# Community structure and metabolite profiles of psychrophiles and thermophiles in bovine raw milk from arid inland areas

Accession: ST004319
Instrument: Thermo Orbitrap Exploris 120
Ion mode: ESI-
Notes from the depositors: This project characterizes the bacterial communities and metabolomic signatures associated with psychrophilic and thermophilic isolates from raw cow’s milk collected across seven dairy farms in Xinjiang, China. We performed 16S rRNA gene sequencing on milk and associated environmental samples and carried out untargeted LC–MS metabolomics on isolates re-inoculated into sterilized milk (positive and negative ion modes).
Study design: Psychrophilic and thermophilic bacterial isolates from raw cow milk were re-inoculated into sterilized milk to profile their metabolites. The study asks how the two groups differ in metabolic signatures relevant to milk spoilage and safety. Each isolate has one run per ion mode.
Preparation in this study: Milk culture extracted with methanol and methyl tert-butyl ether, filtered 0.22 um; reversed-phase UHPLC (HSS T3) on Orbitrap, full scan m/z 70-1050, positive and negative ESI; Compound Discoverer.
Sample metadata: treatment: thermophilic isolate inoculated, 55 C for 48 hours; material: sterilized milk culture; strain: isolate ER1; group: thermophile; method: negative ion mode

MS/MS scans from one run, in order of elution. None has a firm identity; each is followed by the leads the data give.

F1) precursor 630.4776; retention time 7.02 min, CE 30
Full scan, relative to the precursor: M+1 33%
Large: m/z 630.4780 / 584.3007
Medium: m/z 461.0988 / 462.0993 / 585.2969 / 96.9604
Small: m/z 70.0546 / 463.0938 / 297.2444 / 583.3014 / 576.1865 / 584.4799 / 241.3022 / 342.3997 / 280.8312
Ion formula probably C35H68NO6S-.

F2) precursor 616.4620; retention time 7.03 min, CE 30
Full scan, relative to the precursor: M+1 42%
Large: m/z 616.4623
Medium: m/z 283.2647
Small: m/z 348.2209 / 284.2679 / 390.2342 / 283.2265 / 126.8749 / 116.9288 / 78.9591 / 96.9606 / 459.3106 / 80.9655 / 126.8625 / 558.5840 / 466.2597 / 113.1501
Ion C34H66NO6S-, likely [M-H]- of C34H67NO6S; structure open. Class: Fatty Acyls. This scan alone may not settle the call.
Assigned peaks: 80.9655 HO3S-; 96.9606 HO4S-; 283.2647 C18H35O2-; 348.2209 C17H34NO4S-; 390.2342 C19H36NO5S-; 616.4623 precursor

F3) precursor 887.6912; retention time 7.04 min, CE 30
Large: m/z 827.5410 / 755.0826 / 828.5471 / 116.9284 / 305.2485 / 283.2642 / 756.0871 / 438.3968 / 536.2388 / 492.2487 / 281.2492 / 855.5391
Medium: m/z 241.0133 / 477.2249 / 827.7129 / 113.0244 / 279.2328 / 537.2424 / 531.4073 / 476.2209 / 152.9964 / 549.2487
No confident match or formula.

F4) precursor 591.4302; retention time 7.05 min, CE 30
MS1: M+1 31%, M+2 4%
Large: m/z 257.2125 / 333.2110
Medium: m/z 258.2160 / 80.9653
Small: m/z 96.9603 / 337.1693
Formula candidates: C32H63O7S- 0.11.

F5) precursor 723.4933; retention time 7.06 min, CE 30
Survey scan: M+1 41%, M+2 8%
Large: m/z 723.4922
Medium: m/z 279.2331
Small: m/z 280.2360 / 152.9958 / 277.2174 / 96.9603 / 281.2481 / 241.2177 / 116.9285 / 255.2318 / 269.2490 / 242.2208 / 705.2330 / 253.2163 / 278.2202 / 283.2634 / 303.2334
Ion formula probably C39H73NaO8P-. Another ion of the same compound would help confirm this.
Assigned peaks: 241.2177 C15H29O2-; 269.2490 C17H33O2-; 277.2174 C18H29O2-; 279.2331 C18H31O2-; 723.4922 precursor

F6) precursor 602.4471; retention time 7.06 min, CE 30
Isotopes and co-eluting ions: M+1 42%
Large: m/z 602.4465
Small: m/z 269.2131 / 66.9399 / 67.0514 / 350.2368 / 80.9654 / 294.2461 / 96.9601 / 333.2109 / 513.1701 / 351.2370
Tentatively CCCCCCCCC=CCCCCC(O)C(=O)NC(CS(=O)(=O)O)C(O)CCCCCCCCCCCCCC or a related isomer (C33H65NO6S, [M-H]-).

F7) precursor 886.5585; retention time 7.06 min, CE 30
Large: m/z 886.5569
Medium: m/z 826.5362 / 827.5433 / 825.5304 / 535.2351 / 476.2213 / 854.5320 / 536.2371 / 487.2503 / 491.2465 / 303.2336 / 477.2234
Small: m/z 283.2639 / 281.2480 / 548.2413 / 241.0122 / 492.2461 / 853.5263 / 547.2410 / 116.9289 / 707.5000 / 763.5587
Ion formula probably C55H73N4O6-. Class: Tetrapyrroles and derivatives. The selected precursor is its M+1 isotope peak. The spectrum may be mixed.

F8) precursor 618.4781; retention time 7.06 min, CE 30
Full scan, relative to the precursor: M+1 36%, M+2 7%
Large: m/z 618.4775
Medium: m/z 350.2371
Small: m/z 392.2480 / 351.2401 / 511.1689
Ion C34H68NO6S-, likely [M-H]- of C34H69NO6S; structure open.
Ranked candidates for C34H69NO6S [M-H]-: Sulfobacin A, CC(C)CCCCCCCCCCCC(O)CC(=O)NC(CS(=O)(=O)O)C(O)CCCCCCCCCCCC(C)C (49%); not listed (51%)
Assigned peaks: 350.2371 C17H36NO4S-; 392.2480 C19H38NO5S-; 618.4775 precursor

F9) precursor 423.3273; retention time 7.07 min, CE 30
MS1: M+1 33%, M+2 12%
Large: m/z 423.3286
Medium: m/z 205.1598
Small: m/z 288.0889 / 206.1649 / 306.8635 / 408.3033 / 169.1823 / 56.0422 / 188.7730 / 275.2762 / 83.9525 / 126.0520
[M-H]- of C29H44O2; best candidate, uncertain: Antioxidant 702, CC(C)(C)c1cc(Cc2cc(C(C)(C)C)c(O)c(C(C)(C)C)c2)cc(C(C)(C)C)c1O. Class: Benzene and substituted derivatives.
Ranked candidates for C29H44O2 [M-H]-: Antioxidant 702, CC(C)(C)c1cc(Cc2cc(C(C)(C)C)c(O)c(C(C)(C)C)c2)cc(C(C)(C)C)c1O (52%); CCCCCCCc1cc(C)cc(Cc2cc(C)cc(CCCCCCC)c2O)c1O (5%); CC(C)CCCCCc1ccc(O)c(Cc2cc(CCCCCC(C)C)ccc2O)c1 (5%); not listed (38%)
Assigned peaks: 205.1598 C14H21O-; 275.2762 C20H35- (loss of C9H8O2); 423.3286 precursor

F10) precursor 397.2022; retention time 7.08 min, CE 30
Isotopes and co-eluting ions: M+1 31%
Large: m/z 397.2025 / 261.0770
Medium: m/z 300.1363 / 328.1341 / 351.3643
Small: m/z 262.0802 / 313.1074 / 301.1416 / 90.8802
Ion C24H29O5-, likely [M-H]- of C24H30O5; structure open.
Assigned peaks: 261.0770 C14H13O5- (loss of C10H16); 300.1363 C18H20O4-•; 313.1074 C18H17O5- (loss of C6H12); 397.2025 precursor

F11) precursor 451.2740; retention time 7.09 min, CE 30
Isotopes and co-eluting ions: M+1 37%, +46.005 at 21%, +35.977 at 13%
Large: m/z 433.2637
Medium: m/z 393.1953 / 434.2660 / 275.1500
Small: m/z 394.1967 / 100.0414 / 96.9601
Formula candidates: C22H43O7S- 0.15. Losses from the precursor: H2O to 433.2637.

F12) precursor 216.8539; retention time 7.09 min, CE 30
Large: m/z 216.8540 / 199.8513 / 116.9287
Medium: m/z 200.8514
Likely inorganic or metal-containing ion.

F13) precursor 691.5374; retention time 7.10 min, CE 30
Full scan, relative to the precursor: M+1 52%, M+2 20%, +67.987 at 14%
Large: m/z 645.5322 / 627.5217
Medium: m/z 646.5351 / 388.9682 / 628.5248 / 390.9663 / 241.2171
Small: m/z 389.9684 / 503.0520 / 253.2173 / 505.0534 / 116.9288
Likely inorganic or metal-containing ion.

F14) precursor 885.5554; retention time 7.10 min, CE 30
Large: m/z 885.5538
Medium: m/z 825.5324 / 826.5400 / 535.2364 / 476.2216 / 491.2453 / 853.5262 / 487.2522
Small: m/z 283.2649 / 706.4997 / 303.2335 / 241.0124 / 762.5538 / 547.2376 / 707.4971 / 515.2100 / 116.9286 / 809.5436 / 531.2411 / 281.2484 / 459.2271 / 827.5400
Ion formula probably C55H73N4O6-. Class: Tetrapyrroles and derivatives. The spectrum may be mixed.
Assigned peaks: 281.2484 C18H33O2-; 283.2649 C18H35O2-; 303.2335 C20H31O2-; 459.2271 C23H31N4O6-; 515.2100 C32H27N4O3-; 531.2411 C33H31N4O3-; 535.2364 C32H31N4O4-; 547.2376 C33H31N4O4-; 707.4971 C50H63N2O- (loss of C5H10N2O5); 762.5538 C54H70N2O-•; 825.5324 C53H69N4O4- (loss of C2H4O2); 827.5400 C54H71N2O5- (loss of CH2N2O); 853.5262 C54H69N4O5- (loss of CH4O); 885.5538 precursor

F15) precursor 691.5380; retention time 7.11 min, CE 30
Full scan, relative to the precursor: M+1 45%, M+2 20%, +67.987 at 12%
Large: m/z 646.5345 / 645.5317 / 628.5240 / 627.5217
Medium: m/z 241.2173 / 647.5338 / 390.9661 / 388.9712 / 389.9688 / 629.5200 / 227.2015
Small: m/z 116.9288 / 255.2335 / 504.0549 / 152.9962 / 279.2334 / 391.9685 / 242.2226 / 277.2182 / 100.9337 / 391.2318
Likely inorganic or metal-containing ion.

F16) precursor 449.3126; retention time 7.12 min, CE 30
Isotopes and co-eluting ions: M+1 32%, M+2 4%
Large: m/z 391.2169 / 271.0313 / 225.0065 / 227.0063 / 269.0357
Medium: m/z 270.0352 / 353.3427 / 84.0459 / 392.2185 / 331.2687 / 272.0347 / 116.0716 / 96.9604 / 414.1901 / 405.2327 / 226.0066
Unassigned.

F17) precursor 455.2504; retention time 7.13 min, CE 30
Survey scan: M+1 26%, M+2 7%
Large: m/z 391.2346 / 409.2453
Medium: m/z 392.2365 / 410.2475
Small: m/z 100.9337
Losses from the precursor: CH2O2 to 409.2453, CH2O2 + H2O to 391.2346.

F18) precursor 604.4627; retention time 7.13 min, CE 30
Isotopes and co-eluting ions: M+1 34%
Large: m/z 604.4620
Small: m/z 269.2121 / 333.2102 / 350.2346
Ion formula probably C33H66NO6S-. Another ion of the same compound would help confirm this.
Assigned peaks: 269.2121 C16H29O3-; 333.2102 C17H33O4S-; 604.4620 precursor

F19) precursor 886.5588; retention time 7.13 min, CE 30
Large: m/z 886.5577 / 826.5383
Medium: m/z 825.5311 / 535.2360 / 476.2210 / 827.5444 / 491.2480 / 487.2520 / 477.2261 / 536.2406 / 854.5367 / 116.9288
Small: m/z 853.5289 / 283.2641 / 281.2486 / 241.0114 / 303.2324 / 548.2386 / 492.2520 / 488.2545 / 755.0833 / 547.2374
Ion formula probably C55H73N4O6-. Class: Tetrapyrroles and derivatives. The selected precursor is its M+1 isotope peak. The spectrum may be mixed.

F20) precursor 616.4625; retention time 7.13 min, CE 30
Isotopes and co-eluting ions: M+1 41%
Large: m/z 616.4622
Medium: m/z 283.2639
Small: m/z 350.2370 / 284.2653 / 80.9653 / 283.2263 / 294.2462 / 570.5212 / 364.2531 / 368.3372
Ion C34H66NO6S-, likely [M-H]- of C34H67NO6S; structure open. This scan alone may not settle the call.
Ranked candidates for C34H67NO6S [M-H]-: Flavocristamide A, CC(C)CCCCCCCCCC=CC(O)C(CS(=O)(=O)O)NC(=O)CC(O)CCCCCCCCCCCC(C)C (35%); CCCCCCCCCCCCC=CC(O)C(CS(=O)(=O)O)NC(=O)C(O)CCCCCCCCCCCCCCC (5%); not listed (60%)
Assigned peaks: 80.9653 HO3S-; 283.2639 C18H35O2-; 350.2370 C17H36NO4S-; 364.2531 C18H38NO4S-; 368.3372 C23H46NS-; 616.4622 precursor

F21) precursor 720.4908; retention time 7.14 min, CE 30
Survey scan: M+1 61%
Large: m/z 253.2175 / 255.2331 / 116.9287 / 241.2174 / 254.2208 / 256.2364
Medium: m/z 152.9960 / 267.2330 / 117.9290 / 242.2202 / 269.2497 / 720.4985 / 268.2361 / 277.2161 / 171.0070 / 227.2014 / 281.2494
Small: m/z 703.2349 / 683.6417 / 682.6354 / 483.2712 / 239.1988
Ion formula probably C38H72O10P-.

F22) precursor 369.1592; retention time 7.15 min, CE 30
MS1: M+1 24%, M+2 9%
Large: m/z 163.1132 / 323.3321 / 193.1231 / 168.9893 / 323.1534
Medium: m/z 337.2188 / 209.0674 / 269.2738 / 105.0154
Losses from the precursor: CH2O2 to 323.1534.
